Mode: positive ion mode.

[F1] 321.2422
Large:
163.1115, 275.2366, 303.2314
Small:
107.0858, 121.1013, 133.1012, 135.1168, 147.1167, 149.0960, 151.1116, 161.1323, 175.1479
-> Ion C20H33O3+, likely [M+H]+ of C20H32O3; structure open. It comes off at 576 s.

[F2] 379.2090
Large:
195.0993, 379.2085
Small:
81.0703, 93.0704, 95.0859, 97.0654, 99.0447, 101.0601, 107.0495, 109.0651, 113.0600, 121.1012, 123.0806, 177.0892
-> Tentative composition C19H32NaO6+. Confidence 0.63. It comes off at 579 s.
Annotated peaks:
81.0703 C6H9+
93.0704 C7H9+
95.0859 C7H11+
97.0654 C6H9O+
99.0447 C5H7O2+
101.0601 C5H9O2+
107.0495 C7H7O+
109.0651 C7H9O+
113.0600 C6H9O2+
121.1012 C9H13+
123.0806 C8H11O+
177.0892 C9H14NaO2+
195.0993 C9H16NaO3+
379.2085 C19H32NaO6+ (precursor)

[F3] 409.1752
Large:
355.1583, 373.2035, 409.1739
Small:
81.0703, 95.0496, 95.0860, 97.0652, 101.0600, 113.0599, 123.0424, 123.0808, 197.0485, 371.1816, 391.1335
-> Low-mass fragments fit 123.0808 C8H11O+, 113.0599 C6H9O2+, 101.0600 C5H9O2+, 97.0652 C6H9O+, 95.0860 C7H11+, 95.0496 C6H7O+, 81.0703 C6H9+. No formula scored well. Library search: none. It comes off at 579 s.

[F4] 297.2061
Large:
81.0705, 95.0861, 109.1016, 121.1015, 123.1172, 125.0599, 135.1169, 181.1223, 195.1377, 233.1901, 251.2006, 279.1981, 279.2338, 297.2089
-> Losses from the precursor: CH2O2 to 251.2006, CH2O2 + H2O to 233.1901. Low-mass fragments fit 135.1169 C10H15+, 125.0599 C7H9O2+, 123.1172 C9H15+, 121.1015 C9H13+, 109.1016 C8H13+, 95.0861 C7H11+, 81.0705 C6H9+. No formula scored well. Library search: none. It comes off at 585 s.

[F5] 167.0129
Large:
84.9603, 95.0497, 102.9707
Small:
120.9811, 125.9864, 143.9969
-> Likely inorganic or metal-containing ion. Confidence 0.80. It comes off at 586 s.

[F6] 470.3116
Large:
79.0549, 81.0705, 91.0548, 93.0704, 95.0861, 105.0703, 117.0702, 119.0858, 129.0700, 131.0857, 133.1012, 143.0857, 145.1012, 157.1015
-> Tentatively the lipid MG 22:5;O3 (C25H40O7, [M+NH4]+). Confidence 0.53. It comes off at 593 s.
Annotated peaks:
79.0549 C6H7+
81.0705 C6H9+
91.0548 C7H7+
93.0704 C7H9+
95.0861 C7H11+
105.0703 C8H9+
117.0702 C9H9+
119.0858 C9H11+
129.0700 C10H9+
131.0857 C10H11+
133.1012 C10H13+
143.0857 C11H11+
145.1012 C11H13+
157.1015 C12H13+

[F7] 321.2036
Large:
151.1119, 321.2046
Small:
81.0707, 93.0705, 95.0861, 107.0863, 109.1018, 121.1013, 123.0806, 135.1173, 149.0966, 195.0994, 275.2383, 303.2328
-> Tentative composition C17H30NaO4+. Confidence 0.59. It comes off at 594 s.
Annotated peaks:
81.0707 C6H9+
93.0705 C7H9+
95.0861 C7H11+
107.0863 C8H11+
109.1018 C8H13+
121.1013 C9H13+
123.0806 C8H11O+
135.1173 C10H15+
149.0966 C10H13O+
151.1119 C10H15O+
195.0994 C9H16NaO3+
321.2046 C17H30NaO4+ (precursor)

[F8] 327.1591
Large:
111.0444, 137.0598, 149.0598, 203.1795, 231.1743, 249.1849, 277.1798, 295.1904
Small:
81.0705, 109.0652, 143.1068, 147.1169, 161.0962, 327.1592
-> Tentative composition C20H23O4+. Much of the strong signal is not assigned to this ion. It comes off at 595 s.

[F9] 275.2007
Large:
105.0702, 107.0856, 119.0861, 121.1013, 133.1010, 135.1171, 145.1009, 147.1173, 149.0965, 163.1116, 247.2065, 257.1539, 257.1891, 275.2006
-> Composition C18H27O2+; not identified further. Confidence 1.00. It comes off at 598 s.
Annotated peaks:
105.0702 C8H9+
107.0856 C8H11+
119.0861 C9H11+
121.1013 C9H13+
133.1010 C10H13+
135.1171 C10H15+
145.1009 C11H13+
147.1173 C11H15+
149.0965 C10H13O+
163.1116 C11H15O+
247.2065 C17H27O+
275.2006 C18H27O2+ (precursor)

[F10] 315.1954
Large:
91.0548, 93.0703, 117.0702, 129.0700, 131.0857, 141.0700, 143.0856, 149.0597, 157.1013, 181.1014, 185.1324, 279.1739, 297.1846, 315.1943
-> Losses from the precursor: H2O to 297.1846, 2 H2O to 279.1739. Low-mass fragments fit 157.1013 C12H13+, 143.0856 C11H11+, 141.0700 C11H9+, 131.0857 C10H11+, 129.0700 C10H9+, 117.0702 C9H9+, 93.0703 C7H9+, 91.0548 C7H7+. Commonly read as 91.0548 (benzyl or tropylium), though other structures fit. No formula scored well. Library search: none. It comes off at 599 s.

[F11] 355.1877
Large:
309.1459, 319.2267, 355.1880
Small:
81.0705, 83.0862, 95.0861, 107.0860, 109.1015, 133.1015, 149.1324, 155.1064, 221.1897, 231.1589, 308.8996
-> Ion C20H28NaO4+, likely [M+Na]+ of C20H28O4; structure open. Confidence 0.73. It comes off at 600 s.
Annotated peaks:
81.0705 C6H9+
83.0862 C6H11+
95.0861 C7H11+
107.0860 C8H11+
109.1015 C8H13+
133.1015 C10H13+
149.1324 C11H17+
155.1064 C9H15O2+
221.1897 C15H25O+
231.1589 C12H23O4+
355.1880 C20H28NaO4+ (precursor)

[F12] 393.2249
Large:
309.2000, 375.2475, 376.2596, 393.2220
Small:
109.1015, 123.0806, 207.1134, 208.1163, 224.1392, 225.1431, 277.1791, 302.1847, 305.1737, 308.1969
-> Low-mass fragments fit 123.0806 C8H11O+, 109.1015 C8H13+. No formula scored well. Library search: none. It comes off at 600 s.

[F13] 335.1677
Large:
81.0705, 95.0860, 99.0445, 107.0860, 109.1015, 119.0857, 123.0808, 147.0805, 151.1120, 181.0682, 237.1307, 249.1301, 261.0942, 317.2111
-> Tentative composition C19H27O3S+. Confidence 0.69. It comes off at 602 s.
Annotated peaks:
81.0705 C6H9+
95.0860 C7H11+
99.0445 C5H7O2+
107.0860 C8H11+
109.1015 C8H13+
119.0857 C9H11+
123.0808 C8H11O+
147.0805 C10H11O+
151.1120 C10H15O+
181.0682 C10H13OS+
237.1307 C14H21OS+
261.0942 C15H17O2S+

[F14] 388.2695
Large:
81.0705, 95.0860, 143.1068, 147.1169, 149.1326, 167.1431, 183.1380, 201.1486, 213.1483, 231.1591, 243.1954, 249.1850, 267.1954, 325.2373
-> Ion C20H38NO6+, likely [M+NH4]+ of C20H34O6; structure open. Confidence 0.77. It comes off at 609 s.
Annotated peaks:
81.0705 C6H9+
95.0860 C7H11+
143.1068 C8H15O2+
147.1169 C11H15+
149.1326 C11H17+
167.1431 C11H19O+
183.1380 C11H19O2+
201.1486 C11H21O3+
213.1483 C12H21O3+
231.1591 C12H23O4+
243.1954 C14H27O3+
267.1954 C16H27O3+
325.2373 C19H33O4+

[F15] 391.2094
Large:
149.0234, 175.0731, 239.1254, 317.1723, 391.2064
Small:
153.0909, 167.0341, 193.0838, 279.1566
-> Formula candidates: C20H32NaO6+ 0.14. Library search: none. It comes off at 609 s.

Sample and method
Sample origin: Pseudo-nitzschia antarctica
MS platform: Q Exactive
Preparation in this study: Cells extracted with 20% MeOH; supernatants enriched and desalted by PPL solid phase extraction. Q Exactive, top5 DDA MS/MS, positive mode.
Method: Q Exactive, positive mode, top5 DDA
Material: cell extract
Extract: 20% methanol
Dataset: Pseudonitzschia Cell Extracts 191228
Tags: Pseudo-Nitzschia, Metabolomics, GNPS
MassIVE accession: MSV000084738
